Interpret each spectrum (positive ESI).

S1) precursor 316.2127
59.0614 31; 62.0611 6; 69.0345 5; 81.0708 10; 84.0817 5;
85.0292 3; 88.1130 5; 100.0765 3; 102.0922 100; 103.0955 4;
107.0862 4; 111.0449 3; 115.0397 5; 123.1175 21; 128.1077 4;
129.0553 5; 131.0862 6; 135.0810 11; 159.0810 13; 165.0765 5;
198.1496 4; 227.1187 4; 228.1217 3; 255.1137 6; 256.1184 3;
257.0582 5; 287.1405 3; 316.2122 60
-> Tentative composition C16H30NO5+. This scan alone may not settle the call. (p = 0.77). tR 1.8 min.
Assigned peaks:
316.2122 = C16H30NO5+ (precursor)
165.0765 = C6H13O5+ (loss of C10H17N)
159.0810 = C11H11O+ (loss of C5H19NO4)
135.0810 = C9H11O+ (loss of C7H19NO4)
131.0862 = C10H11+ (loss of C6H19NO5)
129.0553 = C6H9O3+ (loss of C10H21NO2)
128.1077 = C7H14NO+ (loss of C9H16O4)
123.1175 = C9H15+ (loss of C7H15NO5)
115.0397 = C5H7O3+
102.0922 = C5H12NO+
88.1130 = C5H14N+
84.0817 = C5H10N+
81.0708 = C6H9+
69.0345 = C4H5O+
62.0611 = C2H8NO+

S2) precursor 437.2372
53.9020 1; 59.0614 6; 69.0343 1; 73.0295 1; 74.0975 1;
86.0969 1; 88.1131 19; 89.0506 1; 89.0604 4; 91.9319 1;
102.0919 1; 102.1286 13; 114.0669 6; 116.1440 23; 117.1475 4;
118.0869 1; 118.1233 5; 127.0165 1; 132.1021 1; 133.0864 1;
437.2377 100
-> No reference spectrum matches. No confident formula. Fragments with one fitting formula: 118.1233 C6H16NO+, 116.1440 C7H18N+, 102.1286 C6H16N+, 89.0604 C4H9O2+, 88.1131 C5H14N+, 59.0614 C2H7N2+. Often a marker: 89.0604 (polyethylene glycol unit); isomers are possible. tR 1.7 min.

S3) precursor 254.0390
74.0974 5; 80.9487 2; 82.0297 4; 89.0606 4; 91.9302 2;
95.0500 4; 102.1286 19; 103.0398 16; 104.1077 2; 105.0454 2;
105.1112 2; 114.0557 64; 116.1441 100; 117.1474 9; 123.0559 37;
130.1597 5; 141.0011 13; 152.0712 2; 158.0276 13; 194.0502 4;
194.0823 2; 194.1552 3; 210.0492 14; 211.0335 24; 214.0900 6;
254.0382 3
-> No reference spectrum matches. No confident formula. Precursor loses HNCO to 211.0335, CO2 to 210.0492. Fragments with one fitting formula: 103.0398 C4H7O3+. tR 1.8 min.

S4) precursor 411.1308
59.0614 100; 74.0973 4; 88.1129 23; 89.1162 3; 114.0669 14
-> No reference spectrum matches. Formula candidates: C20H19N4O6+, score 0.20. Fragments with one fitting formula: 88.1129 C5H14N+, 59.0614 C2H7N2+. tR 1.8 min.

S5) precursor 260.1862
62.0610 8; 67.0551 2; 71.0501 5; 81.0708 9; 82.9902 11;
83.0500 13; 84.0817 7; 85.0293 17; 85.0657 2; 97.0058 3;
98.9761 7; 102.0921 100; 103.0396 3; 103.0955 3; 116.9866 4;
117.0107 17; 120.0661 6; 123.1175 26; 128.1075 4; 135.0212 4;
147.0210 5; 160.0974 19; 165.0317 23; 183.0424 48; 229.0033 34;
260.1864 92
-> Tentative composition C13H26NO4+. (p = 0.53). tR 1.8 min.
Assigned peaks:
260.1864 = C13H26NO4+ (precursor)
160.0974 = C7H14NO3+ (loss of C6H12O)
128.1075 = C7H14NO+ (loss of C6H12O3)
123.1175 = C9H15+ (loss of C4H11NO4)
120.0661 = C4H10NO3+ (loss of C9H16O)
102.0921 = C5H12NO+ (loss of C8H14O3)
85.0293 = C4H5O2+ (loss of C9H21NO2)
84.0817 = C5H10N+ (loss of C8H16O4)
83.0500 = C5H7O+ (loss of C8H19NO3)
81.0708 = C6H9+ (loss of C7H17NO4)
71.0501 = C4H7O+ (loss of C9H19NO3)
62.0610 = C2H8NO+ (loss of C11H18O3)

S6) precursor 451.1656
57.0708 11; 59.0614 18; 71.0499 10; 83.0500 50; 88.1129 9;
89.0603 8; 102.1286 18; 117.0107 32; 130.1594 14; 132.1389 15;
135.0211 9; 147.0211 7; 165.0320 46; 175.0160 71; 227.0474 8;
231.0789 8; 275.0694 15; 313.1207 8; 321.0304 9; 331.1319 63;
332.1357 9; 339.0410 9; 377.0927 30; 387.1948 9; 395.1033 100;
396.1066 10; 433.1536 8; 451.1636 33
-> Tentative composition C19H33O8P2+. (p = 0.61). tR 1.7 min.
Assigned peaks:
451.1636 = C19H33O8P2+ (precursor)
395.1033 = C15H25O8P2+ (loss of C4H8)
377.0927 = C15H23O7P2+ (loss of C4H10O)
339.0410 = C11H17O8P2+ (loss of C8H16)
321.0304 = C11H15O7P2+ (loss of C8H18O)
313.1207 = C15H22O5P+ (loss of C4H11O3P)
231.0789 = C10H16O4P+
227.0474 = C10H12O4P+
175.0160 = C6H8O4P+
165.0320 = C5H10O4P+
147.0211 = C5H8O3P+
135.0211 = C4H8O3P+
89.0603 = C4H9O2+
83.0500 = C5H7O+
71.0499 = C4H7O+
57.0708 = C4H9+

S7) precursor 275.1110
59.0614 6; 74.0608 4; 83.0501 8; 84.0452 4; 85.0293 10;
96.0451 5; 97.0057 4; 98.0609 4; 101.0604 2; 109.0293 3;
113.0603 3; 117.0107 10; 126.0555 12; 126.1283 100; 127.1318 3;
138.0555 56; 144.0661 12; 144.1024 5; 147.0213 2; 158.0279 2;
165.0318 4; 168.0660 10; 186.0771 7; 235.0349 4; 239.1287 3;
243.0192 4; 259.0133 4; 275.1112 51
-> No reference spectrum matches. No confident formula. Fragments with one fitting formula: 144.0661 C6H10NO3+, 85.0293 C4H5O2+, 59.0614 C2H7N2+. tR 1.7 min.

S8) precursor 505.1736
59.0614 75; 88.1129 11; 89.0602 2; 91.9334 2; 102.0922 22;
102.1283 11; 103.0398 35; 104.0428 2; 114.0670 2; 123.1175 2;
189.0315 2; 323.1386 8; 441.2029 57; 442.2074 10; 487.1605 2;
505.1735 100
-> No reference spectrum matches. No confident formula. Fragments with one fitting formula: 103.0398 C4H7O3+, 102.1283 C6H16N+, 88.1129 C5H14N+, 59.0614 C2H7N2+. tR 1.8 min.

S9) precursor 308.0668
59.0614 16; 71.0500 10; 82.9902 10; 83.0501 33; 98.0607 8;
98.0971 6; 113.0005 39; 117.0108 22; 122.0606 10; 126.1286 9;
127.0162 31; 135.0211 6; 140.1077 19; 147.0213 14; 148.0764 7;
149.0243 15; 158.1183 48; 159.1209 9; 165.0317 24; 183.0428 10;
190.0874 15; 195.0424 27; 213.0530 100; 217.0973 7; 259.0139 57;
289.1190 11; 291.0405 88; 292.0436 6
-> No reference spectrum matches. Formula candidates: C13H16ClNNaO4+, score 0.38. Precursor loses NH3 to 291.0405. Fragments with one fitting formula: 98.0971 C6H12N+, 59.0614 C2H7N2+. tR 1.7 min.

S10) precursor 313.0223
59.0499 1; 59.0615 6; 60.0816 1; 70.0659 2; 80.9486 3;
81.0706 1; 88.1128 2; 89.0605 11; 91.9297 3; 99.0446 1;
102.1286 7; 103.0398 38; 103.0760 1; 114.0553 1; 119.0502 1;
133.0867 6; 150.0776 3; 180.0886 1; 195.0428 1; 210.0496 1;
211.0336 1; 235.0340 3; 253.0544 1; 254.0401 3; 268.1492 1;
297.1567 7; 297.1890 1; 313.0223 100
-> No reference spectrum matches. No confident formula. Fragments with one fitting formula: 103.0398 C4H7O3+, 102.1286 C6H16N+, 89.0605 C4H9O2+, 88.1128 C5H14N+, 70.0659 C4H8N+, 59.0615 C2H7N2+. Often a marker: 89.0605 (polyethylene glycol unit); isomers are possible. tR 1.7 min.

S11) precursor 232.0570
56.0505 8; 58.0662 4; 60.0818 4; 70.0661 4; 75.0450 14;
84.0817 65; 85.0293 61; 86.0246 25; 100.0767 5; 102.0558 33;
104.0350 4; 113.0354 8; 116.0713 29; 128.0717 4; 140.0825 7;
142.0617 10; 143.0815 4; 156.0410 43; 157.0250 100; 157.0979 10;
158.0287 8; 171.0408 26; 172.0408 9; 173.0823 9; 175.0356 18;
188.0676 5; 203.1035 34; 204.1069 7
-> Tentative composition C7H10N3O6+. (p = 0.51). tR 1.7 min.
Assigned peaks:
188.0676 = C6H10N3O4+ (loss of CO2)
175.0356 = C5H7N2O5+ (loss of C2H3NO)
171.0408 = C6H7N2O4+ (loss of CH3NO2)
157.0250 = C5H5N2O4+ (loss of C2H5NO2)
156.0410 = C5H6N3O3+ (loss of C2H4O3)
142.0617 = C5H8N3O2+ (loss of C2H2O4)
128.0717 = C6H10NO2+ (loss of CN2O4)
116.0713 = C5H10NO2+ (loss of C2N2O4)
113.0354 = C4H5N2O2+ (loss of C3H5NO4)
104.0350 = C3H6NO3+ (loss of C4H4N2O3)
102.0558 = C4H8NO2+ (loss of C3H2N2O4)
100.0767 = C5H10NO+ (loss of C2N2O5)
86.0246 = C3H4NO2+ (loss of C4H6N2O4)
85.0293 = C4H5O2+ (loss of C3H5N3O4)
84.0817 = C5H10N+ (loss of C2N2O6)
75.0450 = C3H7O2+ (loss of C4H3N3O4)
70.0661 = C4H8N+ (loss of C3H2N2O6)
58.0662 = C3H8N+ (loss of C4H2N2O6)
56.0505 = C3H6N+ (loss of C4H4N2O6)

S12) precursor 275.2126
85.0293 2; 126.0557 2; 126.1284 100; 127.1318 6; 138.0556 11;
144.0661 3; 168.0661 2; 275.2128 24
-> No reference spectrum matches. Formula candidates: C17H27N2O+, score 0.60. The first would be C17H26N2O as [M+H]+. Fragments with one fitting formula: 126.1284 C8H16N+. tR 1.7 min.

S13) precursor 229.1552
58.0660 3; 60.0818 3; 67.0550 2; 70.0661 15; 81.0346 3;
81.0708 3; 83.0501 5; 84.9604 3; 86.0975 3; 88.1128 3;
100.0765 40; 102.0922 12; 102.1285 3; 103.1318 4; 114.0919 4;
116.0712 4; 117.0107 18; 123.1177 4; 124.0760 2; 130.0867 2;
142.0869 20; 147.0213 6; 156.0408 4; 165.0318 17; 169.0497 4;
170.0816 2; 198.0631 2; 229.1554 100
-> Tentative composition C11H21N2O3+. (p = 0.50). tR 1.7 min.
Assigned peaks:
229.1554 = C11H21N2O3+ (precursor)
170.0816 = C8H12NO3+ (loss of C3H9N)
142.0869 = C7H12NO2+ (loss of C4H9NO)
130.0867 = C6H12NO2+ (loss of C5H9NO)
124.0760 = C7H10NO+ (loss of C4H11NO2)
123.1177 = C9H15+ (loss of C2H6N2O3)
116.0712 = C5H10NO2+ (loss of C6H11NO)
114.0919 = C6H12NO+ (loss of C5H9NO2)
102.1285 = C6H16N+ (loss of C5H5NO3)
102.0922 = C5H12NO+ (loss of C6H9NO2)
100.0765 = C5H10NO+ (loss of C6H11NO2)
88.1128 = C5H14N+ (loss of C6H7NO3)
86.0975 = C5H12N+ (loss of C6H9NO3)
83.0501 = C5H7O+ (loss of C6H14N2O2)
81.0708 = C6H9+ (loss of C5H12N2O3)
81.0346 = C5H5O+ (loss of C6H16N2O2)
70.0661 = C4H8N+ (loss of C7H13NO3)
67.0550 = C5H7+ (loss of C6H14N2O3)
60.0818 = C3H10N+ (loss of C8H11NO3)
58.0660 = C3H8N+ (loss of C8H13NO3)

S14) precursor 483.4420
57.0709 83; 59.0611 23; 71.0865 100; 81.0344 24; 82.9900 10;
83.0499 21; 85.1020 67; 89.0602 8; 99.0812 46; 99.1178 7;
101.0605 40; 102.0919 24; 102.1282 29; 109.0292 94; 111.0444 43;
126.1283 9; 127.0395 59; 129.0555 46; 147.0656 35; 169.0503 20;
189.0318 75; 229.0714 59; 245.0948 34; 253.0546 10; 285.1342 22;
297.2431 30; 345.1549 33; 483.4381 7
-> Tentative composition C30H59O4+. (p = 0.54). tR 1.7 min.
Assigned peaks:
297.2431 = C18H33O3+ (loss of C12H26O)
147.0656 = C6H11O4+
129.0555 = C6H9O3+
127.0395 = C6H7O3+
111.0444 = C6H7O2+
109.0292 = C6H5O2+
101.0605 = C5H9O2+
99.1178 = C7H15+
99.0812 = C6H11O+
85.1020 = C6H13+
83.0499 = C5H7O+
81.0344 = C5H5O+
71.0865 = C5H11+
57.0709 = C4H9+

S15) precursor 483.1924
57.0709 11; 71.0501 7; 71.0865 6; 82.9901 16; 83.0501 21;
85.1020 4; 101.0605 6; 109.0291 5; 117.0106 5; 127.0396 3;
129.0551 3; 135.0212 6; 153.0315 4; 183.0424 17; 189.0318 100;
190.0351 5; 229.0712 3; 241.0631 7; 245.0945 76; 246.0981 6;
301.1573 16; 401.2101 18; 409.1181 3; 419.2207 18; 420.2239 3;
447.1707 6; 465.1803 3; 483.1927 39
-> Reads as metal adduct ion. (p = 0.58). tR 1.8 min.

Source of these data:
Sample origin: Homo sapiens
Instrument: Q-Exactive
Preparation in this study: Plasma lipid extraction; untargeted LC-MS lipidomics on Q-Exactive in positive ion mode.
Material: plasma
Clinical group: early-stage lung cancer
Method: positive mode LC-MS, Q-Exactive
Title: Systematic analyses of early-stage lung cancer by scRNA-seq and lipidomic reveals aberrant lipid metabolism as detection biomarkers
